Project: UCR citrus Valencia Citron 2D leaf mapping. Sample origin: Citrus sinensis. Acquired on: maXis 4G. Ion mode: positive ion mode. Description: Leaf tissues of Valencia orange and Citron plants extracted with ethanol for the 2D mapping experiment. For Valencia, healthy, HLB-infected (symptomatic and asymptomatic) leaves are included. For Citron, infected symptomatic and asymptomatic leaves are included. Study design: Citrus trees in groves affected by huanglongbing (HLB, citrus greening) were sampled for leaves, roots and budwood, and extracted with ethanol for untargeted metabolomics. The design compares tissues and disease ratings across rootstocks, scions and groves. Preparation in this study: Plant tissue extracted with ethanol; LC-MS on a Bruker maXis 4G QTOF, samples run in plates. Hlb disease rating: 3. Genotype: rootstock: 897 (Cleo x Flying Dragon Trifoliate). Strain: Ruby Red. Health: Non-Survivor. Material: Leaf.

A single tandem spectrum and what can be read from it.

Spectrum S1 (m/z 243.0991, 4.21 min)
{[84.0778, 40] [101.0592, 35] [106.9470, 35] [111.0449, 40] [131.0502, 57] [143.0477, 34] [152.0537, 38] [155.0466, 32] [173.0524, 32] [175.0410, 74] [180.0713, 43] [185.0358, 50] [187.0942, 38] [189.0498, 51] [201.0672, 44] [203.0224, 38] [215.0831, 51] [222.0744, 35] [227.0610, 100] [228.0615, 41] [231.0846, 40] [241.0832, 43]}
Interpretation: The ion is C15H15O3+. A better scan would help confirm this.
